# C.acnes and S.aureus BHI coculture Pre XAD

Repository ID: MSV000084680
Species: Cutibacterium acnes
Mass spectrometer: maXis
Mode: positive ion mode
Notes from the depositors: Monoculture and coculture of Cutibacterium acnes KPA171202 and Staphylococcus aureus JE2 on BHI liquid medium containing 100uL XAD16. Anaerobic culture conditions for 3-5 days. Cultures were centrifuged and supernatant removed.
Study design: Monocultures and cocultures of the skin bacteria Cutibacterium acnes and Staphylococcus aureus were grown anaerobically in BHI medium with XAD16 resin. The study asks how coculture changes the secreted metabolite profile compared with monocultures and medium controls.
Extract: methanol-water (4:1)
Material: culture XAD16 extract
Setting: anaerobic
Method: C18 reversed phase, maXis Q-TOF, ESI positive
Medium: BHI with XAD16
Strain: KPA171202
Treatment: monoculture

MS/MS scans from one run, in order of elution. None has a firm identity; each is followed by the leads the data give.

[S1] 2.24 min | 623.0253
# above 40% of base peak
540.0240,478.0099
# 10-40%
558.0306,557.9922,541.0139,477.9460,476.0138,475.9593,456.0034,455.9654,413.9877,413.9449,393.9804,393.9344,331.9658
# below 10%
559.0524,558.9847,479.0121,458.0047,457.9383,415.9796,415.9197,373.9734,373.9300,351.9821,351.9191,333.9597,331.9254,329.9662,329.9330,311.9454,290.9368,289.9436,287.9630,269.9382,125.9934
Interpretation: Likely inorganic or metal-containing ion.

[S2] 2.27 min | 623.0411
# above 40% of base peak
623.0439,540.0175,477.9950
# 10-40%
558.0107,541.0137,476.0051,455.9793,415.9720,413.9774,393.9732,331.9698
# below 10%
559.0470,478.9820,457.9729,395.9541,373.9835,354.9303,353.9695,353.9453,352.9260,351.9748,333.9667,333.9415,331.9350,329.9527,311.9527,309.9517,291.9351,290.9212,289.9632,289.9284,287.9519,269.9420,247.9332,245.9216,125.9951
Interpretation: Likely inorganic or metal-containing ion.

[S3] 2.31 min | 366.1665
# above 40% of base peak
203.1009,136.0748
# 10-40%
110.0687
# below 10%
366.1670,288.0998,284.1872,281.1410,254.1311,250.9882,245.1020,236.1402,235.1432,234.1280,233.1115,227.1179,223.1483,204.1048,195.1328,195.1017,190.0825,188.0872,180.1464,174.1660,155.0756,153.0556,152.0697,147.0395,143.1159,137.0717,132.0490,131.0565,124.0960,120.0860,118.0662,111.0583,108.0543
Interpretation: C17H24N3O6+; most likely C17H23N3O6 as [M+H]+. No structure assigned.

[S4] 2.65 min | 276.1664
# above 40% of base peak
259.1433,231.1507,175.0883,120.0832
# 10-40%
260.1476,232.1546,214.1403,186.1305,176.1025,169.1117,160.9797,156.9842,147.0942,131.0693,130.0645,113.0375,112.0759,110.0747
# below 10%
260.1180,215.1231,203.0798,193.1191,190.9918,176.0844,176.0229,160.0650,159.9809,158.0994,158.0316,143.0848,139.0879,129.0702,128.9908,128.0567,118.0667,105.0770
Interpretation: By mass alone: 112.0759 C6H10NO+. No formula scored well. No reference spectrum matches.

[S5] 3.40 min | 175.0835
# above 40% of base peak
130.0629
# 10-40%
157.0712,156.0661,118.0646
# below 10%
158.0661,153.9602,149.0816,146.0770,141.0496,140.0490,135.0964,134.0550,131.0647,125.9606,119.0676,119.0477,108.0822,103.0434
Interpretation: Precursor loses CH3NO to 130.0629. No formula scored well. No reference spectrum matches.

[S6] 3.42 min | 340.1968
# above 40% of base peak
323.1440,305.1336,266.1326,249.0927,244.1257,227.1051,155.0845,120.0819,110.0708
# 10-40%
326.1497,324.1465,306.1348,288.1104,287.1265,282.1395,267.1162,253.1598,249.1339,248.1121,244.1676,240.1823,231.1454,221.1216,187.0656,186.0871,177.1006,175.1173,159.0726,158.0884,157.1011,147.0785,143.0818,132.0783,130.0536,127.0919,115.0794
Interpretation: Precursor loses C3H9NO2 to 249.1339. By mass alone: 143.0818 C6H11N2O2+, 110.0708 C5H8N3+. Possible markers: 110.0708 (histidine immonium). No formula scored well. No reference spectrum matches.

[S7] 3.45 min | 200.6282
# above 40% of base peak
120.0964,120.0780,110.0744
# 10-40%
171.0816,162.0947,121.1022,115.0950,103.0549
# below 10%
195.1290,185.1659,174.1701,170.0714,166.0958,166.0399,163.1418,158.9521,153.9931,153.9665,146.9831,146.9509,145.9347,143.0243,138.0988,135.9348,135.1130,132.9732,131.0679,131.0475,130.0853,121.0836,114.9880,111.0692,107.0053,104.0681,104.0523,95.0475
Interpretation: No formula scored well. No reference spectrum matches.

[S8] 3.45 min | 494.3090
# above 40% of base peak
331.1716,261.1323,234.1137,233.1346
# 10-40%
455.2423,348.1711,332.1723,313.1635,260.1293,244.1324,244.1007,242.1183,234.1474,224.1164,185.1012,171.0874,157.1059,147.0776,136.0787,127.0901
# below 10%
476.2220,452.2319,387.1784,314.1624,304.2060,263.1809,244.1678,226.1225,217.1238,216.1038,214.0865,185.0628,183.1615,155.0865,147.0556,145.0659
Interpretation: By mass alone: 171.0874 C6H11N4O2+, 155.0865 C12H11+. No formula scored well. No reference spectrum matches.

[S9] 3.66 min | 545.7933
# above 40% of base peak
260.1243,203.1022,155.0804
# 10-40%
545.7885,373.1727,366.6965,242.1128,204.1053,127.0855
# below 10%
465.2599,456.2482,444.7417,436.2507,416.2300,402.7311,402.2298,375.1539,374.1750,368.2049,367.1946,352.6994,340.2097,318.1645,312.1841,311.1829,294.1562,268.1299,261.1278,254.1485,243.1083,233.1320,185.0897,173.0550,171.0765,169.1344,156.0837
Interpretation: By mass alone: 171.0765 C7H11N2O3+, 169.1344 C9H17N2O+. No formula scored well. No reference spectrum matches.

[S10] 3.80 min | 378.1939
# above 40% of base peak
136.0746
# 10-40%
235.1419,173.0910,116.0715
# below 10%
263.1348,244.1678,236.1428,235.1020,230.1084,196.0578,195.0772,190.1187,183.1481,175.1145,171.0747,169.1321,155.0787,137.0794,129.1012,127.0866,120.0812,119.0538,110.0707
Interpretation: By mass alone: 120.0812 C8H10N+, 116.0715 C5H10NO2+, 110.0707 C5H8N3+. No formula scored well. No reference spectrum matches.

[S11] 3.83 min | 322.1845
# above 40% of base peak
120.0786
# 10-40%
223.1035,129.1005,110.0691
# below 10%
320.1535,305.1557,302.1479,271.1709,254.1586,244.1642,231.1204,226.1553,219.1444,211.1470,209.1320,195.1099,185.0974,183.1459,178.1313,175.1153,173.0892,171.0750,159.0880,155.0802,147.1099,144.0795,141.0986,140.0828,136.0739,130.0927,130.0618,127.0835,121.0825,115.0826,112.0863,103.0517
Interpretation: By mass alone: 112.0863 C5H10N3+. Tentative formulas, best first: C13H25N5NaO3+ (score 0.08, explains 81%). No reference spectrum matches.

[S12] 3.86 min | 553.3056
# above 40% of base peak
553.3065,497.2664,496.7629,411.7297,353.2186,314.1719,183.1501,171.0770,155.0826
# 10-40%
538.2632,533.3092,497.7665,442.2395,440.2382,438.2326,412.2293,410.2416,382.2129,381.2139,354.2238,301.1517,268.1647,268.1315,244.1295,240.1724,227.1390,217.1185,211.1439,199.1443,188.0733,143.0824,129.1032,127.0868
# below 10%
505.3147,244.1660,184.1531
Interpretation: By mass alone: 129.1032 C6H13N2O+, 127.0868 C6H11N2O+. No formula scored well. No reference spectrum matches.

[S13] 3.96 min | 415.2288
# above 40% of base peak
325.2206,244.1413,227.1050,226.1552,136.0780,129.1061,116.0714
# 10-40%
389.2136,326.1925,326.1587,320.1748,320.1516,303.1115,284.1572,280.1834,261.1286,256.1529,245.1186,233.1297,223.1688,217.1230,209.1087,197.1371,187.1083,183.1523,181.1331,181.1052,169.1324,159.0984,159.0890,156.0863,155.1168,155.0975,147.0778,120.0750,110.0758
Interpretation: By mass alone: 116.0714 C5H10NO2+. No formula scored well. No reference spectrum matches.

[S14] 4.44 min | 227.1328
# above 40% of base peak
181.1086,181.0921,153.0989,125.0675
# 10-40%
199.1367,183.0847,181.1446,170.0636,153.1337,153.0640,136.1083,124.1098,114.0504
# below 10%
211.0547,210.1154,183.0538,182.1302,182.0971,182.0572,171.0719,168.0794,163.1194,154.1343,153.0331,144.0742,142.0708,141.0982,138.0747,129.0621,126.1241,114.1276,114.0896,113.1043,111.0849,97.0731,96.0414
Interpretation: Precursor loses C2H6O to 181.0921, C2H2O3 to 153.1337. No formula scored well. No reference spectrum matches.

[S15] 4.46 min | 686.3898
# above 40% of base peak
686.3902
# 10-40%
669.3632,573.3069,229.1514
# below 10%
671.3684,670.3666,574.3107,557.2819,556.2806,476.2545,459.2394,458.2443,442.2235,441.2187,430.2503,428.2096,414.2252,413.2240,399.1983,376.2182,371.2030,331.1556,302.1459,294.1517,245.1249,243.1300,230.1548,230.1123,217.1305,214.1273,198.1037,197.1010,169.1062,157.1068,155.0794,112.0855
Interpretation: Precursor loses NH3 to 669.3632. No formula scored well. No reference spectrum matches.

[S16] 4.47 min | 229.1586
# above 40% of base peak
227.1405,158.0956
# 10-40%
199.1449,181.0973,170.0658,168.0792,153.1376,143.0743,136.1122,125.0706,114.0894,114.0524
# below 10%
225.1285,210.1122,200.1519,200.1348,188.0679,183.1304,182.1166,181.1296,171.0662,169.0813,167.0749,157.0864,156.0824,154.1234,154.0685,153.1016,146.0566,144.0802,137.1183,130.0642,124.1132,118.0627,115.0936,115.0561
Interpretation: No formula scored well. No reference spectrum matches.
